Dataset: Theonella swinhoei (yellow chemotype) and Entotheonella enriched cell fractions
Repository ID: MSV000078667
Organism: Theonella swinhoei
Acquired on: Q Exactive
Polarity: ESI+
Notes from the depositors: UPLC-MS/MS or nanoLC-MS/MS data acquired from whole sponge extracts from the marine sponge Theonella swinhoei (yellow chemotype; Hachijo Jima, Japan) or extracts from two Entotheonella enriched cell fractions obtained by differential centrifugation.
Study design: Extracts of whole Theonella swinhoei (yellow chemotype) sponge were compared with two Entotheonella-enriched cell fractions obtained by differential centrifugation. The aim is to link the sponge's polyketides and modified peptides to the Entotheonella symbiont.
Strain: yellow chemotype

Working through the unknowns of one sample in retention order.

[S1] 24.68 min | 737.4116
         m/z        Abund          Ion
     175.076         0.08  C11H11O2+
     173.060         0.16
     169.101         0.05    C13H13+
     167.070         0.04   C9H11O3+
     149.060         0.04
     149.023         0.09
     135.081         0.04    C9H11O+
     133.086         0.20
     125.000         0.07
     119.086         0.08     C9H11+
     114.063         0.06
     113.060         1.00    C6H9O2+
     107.086         0.04
     106.037         0.04
     105.034         0.51     C7H5O+
     101.060         0.06    C5H9O2+
      98.985         0.06
      95.086         0.04     C7H11+
      95.050         0.03
      89.060         0.63    C4H9O2+
      87.045         0.18    C4H7O2+
      81.071         0.05      C6H9+
      73.066         0.04
      73.029         0.14    C3H5O2+
      69.034         0.13     C4H5O+
      67.055         0.03
      59.050         0.16     C3H7O+
      57.071         0.04
ID: Best ion formula, uncertain: C39H61O13+. Estimated probability 0.56.

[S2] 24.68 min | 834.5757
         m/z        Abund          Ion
     228.204         0.05
     227.200         0.20  C14H27O2+
     213.091         0.02
     197.096         0.02
     195.081         0.02
     179.106         0.02
     175.075         0.07  C11H11O2+
     173.060         0.15
     169.101         0.04    C13H13+
     167.070         0.04   C9H11O3+
     151.075         0.03
     149.060         0.03
     135.081         0.04    C9H11O+
     133.086         0.16
     119.086         0.07     C9H11+
     114.063         0.06
     113.060         1.00    C6H9O2+
     107.086         0.03
     106.037         0.03
     105.034         0.46     C7H5O+
     101.060         0.03
      95.050         0.03
      89.060         0.52    C4H9O2+
      87.045         0.12    C4H7O2+
      81.071         0.03
      73.029         0.09    C3H5O2+
      69.034         0.13     C4H5O+
      59.050         0.07     C3H7O+
ID: Best ion formula, uncertain: C40H84NO16+. Estimated probability 0.51.
Structure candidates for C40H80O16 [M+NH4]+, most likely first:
CCCCCCCCCCCC(=O)OCCOCCOCCOCCOCCOCCOCCOCCOCCOCCOCCOCCOCCOCCO: 13%
none of these: 87%

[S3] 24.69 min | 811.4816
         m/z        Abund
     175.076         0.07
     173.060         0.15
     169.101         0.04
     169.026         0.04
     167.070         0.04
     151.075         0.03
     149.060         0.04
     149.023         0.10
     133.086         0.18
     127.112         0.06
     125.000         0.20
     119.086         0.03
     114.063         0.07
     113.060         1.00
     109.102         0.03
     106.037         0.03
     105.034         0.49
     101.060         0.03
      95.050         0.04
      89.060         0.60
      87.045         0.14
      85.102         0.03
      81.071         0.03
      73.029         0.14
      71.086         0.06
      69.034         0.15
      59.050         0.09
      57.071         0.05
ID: Small ions: 89.060 C4H9O2+, 87.045 C4H7O2+, 73.029 C3H5O2+, 71.086 C5H11+, 59.050 C3H7O+. Commonly read as 89.060 (polyethylene glycol unit), though other structures fit.

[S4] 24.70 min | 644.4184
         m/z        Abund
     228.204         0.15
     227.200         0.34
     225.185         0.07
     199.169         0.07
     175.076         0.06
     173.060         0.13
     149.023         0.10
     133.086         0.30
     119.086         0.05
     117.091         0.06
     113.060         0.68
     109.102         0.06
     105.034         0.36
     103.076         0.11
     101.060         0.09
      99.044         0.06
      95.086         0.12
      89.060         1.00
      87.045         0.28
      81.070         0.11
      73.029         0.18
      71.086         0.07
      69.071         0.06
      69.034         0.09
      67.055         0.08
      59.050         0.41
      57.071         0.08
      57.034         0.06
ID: Small ions: 89.060 C4H9O2+, 87.045 C4H7O2+, 81.070 C6H9+, 73.029 C3H5O2+, 71.086 C5H11+, 69.071 C5H9+, 67.055 C5H7+, 59.050 C3H7O+, 57.071 C4H9+, 57.034 C3H5O+. Commonly read as 89.060 (polyethylene glycol unit), though other structures fit. Formula candidates: C30H62NO13+ (96% of fragment height).

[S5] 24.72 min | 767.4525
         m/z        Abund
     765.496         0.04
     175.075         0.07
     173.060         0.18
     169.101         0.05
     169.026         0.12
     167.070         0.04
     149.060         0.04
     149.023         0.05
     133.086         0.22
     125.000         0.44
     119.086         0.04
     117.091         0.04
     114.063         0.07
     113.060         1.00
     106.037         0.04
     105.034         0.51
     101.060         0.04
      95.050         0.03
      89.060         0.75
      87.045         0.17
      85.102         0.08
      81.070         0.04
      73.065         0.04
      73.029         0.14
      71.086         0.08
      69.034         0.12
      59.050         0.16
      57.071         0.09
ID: Small ions: 89.060 C4H9O2+, 87.045 C4H7O2+, 85.102 C6H13+, 73.029 C3H5O2+, 71.086 C5H11+, 59.050 C3H7O+, 57.071 C4H9+. Commonly read as 89.060 (polyethylene glycol unit), though other structures fit.

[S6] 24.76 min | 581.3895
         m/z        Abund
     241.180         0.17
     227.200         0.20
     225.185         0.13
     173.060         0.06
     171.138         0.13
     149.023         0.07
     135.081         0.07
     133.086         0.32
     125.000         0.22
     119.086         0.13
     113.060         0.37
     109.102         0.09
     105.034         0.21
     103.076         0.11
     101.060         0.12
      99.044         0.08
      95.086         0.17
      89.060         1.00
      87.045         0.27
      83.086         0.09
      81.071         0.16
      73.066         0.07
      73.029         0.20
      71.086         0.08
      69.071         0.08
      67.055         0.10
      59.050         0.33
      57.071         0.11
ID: Small ions: 89.060 C4H9O2+, 87.045 C4H7O2+, 83.086 C6H11+, 81.071 C6H9+, 73.029 C3H5O2+, 71.086 C5H11+, 69.071 C5H9+, 67.055 C5H7+, 59.050 C3H7O+, 57.071 C4H9+. Commonly read as 89.060 (polyethylene glycol unit), though other structures fit. Formula candidates: C29H57O11+ (95% of fragment height).

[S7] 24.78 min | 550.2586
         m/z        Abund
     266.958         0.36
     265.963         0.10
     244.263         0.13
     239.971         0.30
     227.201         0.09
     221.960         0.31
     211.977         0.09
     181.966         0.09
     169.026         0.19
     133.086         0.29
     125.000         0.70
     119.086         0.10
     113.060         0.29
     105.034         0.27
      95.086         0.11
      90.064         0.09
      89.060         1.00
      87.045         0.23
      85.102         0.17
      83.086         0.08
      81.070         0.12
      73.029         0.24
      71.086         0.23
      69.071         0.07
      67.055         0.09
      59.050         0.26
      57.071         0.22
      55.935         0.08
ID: Small ions: 89.060 C4H9O2+, 87.045 C4H7O2+, 85.102 C6H13+, 83.086 C6H11+, 73.029 C3H5O2+, 71.086 C5H11+, 69.071 C5H9+, 67.055 C5H7+, 59.050 C3H7O+, 57.071 C4H9+. Commonly read as 89.060 (polyethylene glycol unit), though other structures fit.

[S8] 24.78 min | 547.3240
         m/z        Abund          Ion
     545.365         0.20
     213.052         0.04
     177.112         0.02
     169.026         0.24  C4H10O5P+
     133.086         0.17
     126.004         0.03
     125.000         1.00   C2H6O4P+
     117.092         0.03
     113.060         0.10    C6H9O2+
     105.034         0.05     C7H5O+
     101.060         0.02
      99.117         0.02
      98.985         0.06     H4O4P+
      95.086         0.03
      90.064         0.03
      89.060         0.74    C4H9O2+
      87.045         0.09    C4H7O2+
      85.102         0.23     C6H13+
      83.086         0.05     C6H11+
      81.071         0.03
      73.065         0.06     C4H9O+
      73.029         0.07    C3H5O2+
      71.086         0.24     C5H11+
      69.071         0.03
      67.055         0.02
      59.050         0.09     C3H7O+
      57.071         0.22      C4H9+
ID: Ion C24H52O11P+, likely [M+H]+ of C24H51O11P; structure open. Estimated probability 0.90.
Structure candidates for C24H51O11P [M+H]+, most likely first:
CCCCCCCCCCOCCOCCOCCOCCOCCOCCOCCOP(=O)(O)O (in silico): 21%
none of these: 79%
